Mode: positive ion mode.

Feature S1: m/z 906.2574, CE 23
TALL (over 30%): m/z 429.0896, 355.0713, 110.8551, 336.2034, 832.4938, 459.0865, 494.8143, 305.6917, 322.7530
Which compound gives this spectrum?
Likely siloxane background ion. This scan alone may not settle the call. RT = 1492 s

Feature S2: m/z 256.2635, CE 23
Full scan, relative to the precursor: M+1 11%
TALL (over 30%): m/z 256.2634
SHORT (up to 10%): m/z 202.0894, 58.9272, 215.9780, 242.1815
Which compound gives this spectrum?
Ion formula probably C16H34NO+. RT = 1490 s

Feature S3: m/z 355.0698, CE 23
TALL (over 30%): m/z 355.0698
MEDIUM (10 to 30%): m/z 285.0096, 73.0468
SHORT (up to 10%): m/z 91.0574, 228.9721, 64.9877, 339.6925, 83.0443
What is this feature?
Likely siloxane background ion. RT = 1490 s

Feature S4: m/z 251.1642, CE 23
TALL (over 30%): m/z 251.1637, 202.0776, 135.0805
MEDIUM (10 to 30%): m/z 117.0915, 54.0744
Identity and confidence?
Ion formula probably C15H23O3+. RT = 1487 s

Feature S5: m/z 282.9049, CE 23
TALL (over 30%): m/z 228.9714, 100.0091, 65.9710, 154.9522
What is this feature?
Likely inorganic or metal-containing ion. RT = 1488 s

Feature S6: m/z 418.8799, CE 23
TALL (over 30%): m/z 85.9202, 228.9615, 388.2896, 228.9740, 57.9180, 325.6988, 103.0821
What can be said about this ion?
Likely inorganic or metal-containing ion. The spectrum may be mixed. RT = 1490 s

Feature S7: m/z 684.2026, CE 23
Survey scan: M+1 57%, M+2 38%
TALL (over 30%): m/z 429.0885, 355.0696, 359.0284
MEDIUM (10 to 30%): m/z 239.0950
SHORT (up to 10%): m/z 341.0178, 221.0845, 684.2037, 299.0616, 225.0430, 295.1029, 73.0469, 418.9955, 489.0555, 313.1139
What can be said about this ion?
Likely siloxane background ion. RT = 1495 s

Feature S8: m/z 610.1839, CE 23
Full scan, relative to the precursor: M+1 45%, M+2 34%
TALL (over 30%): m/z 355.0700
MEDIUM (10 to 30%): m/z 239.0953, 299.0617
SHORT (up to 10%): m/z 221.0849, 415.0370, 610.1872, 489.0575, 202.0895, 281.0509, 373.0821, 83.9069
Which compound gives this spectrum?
Likely siloxane background ion. RT = 1489 s

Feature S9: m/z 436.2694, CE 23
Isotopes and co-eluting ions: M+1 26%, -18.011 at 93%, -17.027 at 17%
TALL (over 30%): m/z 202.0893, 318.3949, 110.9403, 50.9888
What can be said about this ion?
Ion formula probably C24H38NO6+. This scan alone may not settle the call. Some main peaks are unassigned, so the spectrum may be mixed. RT = 1495 s

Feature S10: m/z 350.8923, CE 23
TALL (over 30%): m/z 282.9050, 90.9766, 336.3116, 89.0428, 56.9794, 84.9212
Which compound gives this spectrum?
Likely inorganic or metal-containing ion. RT = 1497 s

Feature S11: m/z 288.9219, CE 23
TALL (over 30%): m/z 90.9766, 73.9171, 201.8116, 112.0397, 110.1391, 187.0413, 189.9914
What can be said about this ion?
Likely inorganic or metal-containing ion. This scan alone may not settle the call. RT = 1494 s

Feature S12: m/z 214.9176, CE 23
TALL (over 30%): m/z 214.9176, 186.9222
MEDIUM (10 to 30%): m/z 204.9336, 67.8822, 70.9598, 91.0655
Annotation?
Likely inorganic or metal-containing ion. RT = 1494 s

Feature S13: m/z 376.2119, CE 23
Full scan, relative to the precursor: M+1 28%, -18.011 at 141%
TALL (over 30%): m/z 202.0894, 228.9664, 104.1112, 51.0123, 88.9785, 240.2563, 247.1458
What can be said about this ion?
Ion formula probably C21H30NO5+. This scan alone may not settle the call. Some main peaks are unassigned, so the spectrum may be mixed. RT = 1498 s

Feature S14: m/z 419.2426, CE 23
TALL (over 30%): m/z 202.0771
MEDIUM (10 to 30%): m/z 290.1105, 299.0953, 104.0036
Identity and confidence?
Ion formula probably C24H35O6+. The spectrum may be mixed. RT = 1488 s.
Peak formulas, by exact mass: m/z 202.0771 C16H10+•
Chance of each structure for C24H34O6 [M+H]+: Mexrenoic acid, COC(=O)C1CC2=CC(=O)CCC2(C)C2CCC3(C)C(CCC3(O)CCC(=O)O)C12 0.32 | something else 0.68

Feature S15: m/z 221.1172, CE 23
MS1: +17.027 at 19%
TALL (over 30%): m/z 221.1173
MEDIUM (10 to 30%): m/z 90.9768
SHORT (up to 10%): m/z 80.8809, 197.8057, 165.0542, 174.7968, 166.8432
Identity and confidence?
Ion formula probably C13H17O3+. Possibly formed in the source. RT = 1491 s

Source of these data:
Species: Homo sapiens
MS platform: Thermo Orbitrap Exploris 240
Preparation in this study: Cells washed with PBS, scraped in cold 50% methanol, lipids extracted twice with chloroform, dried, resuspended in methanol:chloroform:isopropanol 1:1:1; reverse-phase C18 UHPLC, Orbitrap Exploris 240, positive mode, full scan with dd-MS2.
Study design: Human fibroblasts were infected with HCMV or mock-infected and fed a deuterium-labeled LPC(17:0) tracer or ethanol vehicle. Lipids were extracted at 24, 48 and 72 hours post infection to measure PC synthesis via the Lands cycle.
Material: cultured fibroblast cells
Time: 72 hours post infection
Strain: HFF-hTERT fibroblasts
Treatment: HCMV infection (TB40/E-GFP)
Dataset: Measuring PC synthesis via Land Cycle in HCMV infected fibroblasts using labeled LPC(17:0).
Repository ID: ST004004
